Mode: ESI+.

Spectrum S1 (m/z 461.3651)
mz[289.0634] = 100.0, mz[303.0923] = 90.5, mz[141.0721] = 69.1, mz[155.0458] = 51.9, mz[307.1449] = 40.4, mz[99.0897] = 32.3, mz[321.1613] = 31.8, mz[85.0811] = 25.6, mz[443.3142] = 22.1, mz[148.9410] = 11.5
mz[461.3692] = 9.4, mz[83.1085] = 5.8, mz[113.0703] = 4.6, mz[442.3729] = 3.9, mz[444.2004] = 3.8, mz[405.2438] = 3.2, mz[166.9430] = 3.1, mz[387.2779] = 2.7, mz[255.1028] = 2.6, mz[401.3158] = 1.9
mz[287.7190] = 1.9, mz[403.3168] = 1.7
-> The ion is C29H49O4+. This scan alone may not settle the call. Much of the strong signal is not assigned to this ion. Retention 69.9 min.

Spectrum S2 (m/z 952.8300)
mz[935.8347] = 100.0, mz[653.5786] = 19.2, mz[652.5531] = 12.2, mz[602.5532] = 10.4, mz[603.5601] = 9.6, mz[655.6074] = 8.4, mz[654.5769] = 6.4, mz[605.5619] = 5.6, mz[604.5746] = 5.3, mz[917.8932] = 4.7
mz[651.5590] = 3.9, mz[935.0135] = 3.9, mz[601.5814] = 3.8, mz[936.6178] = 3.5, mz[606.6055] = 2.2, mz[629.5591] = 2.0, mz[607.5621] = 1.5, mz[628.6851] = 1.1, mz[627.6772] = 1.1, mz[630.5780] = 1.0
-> Best ion formula, uncertain: C61H110NO6+. This scan alone may not settle the call. Estimated probability 0.74. Retention 70.0 min.
Annotated peaks: m/z 602.5532 C39H72NO3+; m/z 652.5531 C39H74NO6+; m/z 653.5786 C43H75NO3+•; m/z 935.8347 C61H109NO5+•

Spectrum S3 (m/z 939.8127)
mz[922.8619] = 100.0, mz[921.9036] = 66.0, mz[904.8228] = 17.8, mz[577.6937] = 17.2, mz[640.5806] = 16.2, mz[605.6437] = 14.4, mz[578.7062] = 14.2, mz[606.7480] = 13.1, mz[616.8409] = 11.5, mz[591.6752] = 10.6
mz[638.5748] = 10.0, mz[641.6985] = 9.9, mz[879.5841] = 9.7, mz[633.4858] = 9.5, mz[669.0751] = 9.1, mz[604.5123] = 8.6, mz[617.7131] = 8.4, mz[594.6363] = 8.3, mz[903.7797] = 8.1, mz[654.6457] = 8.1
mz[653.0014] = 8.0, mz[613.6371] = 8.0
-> Best ion formula, uncertain: C59H107N2O6+. This ion alone may not settle the call. Retention 70.0 min.

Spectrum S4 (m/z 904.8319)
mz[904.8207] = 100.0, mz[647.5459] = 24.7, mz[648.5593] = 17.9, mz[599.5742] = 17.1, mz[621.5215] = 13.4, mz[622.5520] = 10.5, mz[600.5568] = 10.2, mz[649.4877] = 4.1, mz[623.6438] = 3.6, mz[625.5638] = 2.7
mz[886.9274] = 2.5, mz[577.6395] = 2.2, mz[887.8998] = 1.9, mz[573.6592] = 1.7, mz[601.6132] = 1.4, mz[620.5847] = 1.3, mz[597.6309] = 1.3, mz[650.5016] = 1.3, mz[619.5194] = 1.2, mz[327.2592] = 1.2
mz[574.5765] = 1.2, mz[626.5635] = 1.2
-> Best ion formula, uncertain: C57H110NO6+. Estimated probability 0.73. Retention 70.1 min.
Annotated peaks: m/z 599.5742 C41H75O2+; m/z 600.5568 C36H74NO5+; m/z 647.5459 C40H73NO5+•; m/z 648.5593 C40H74NO5+

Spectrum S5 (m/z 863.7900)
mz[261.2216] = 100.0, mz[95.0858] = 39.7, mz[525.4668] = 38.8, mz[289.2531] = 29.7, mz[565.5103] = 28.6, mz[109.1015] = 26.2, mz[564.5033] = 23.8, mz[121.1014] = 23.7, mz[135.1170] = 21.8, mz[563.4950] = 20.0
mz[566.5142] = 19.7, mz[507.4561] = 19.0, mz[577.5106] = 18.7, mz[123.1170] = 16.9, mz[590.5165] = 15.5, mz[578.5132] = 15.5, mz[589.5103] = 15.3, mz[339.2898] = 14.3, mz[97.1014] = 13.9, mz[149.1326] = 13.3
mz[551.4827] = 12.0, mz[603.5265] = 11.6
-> Fragments with one fitting formula: 149.1326 C11H17+, 135.1170 C10H15+, 123.1170 C9H15+, 121.1014 C9H13+, 109.1015 C8H13+, 97.1014 C7H13+, 95.0858 C7H11+. No confident formula. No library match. Retention 69.9 min.

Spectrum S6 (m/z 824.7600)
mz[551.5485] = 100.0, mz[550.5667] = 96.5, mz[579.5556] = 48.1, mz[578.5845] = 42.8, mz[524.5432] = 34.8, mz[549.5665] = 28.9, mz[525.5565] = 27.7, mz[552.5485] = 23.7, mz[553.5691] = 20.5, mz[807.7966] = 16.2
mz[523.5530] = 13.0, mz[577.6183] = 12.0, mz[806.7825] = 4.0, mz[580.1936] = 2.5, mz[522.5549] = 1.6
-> Best ion formula, uncertain: C51H100NO6+. The selected precursor is its M+2 isotope peak. Retention 70.0 min.

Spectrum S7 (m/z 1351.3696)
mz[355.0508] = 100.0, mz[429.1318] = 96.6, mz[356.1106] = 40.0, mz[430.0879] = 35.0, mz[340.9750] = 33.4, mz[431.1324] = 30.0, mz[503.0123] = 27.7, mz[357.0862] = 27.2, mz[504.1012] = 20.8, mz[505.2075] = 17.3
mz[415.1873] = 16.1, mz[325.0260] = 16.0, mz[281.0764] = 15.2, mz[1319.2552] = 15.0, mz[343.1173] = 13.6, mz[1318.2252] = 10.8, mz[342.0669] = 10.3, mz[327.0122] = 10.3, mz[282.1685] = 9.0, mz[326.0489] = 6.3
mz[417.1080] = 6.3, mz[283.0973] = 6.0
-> Reads as siloxane background ion. This scan alone may not settle the call. Estimated probability 0.93. Retention 70.1 min.

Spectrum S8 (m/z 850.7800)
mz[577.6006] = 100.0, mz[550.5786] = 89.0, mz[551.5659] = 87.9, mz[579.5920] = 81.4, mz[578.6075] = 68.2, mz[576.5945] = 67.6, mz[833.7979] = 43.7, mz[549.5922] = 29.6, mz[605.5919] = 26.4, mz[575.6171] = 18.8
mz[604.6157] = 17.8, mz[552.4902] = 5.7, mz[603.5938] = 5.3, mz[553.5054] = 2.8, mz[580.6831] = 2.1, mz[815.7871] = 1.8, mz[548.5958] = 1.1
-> Best ion formula, uncertain: C53H102NO6+. The selected precursor is its M+2 isotope peak. Retention 70.0 min.

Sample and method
Organism: Mus musculus
MS platform: LTQ Orbitrap Velos
Sample: time: 2 days; method: lipidomics LC-MS/MS positive mode, LTQ Orbitrap Velos; material: lung
Study: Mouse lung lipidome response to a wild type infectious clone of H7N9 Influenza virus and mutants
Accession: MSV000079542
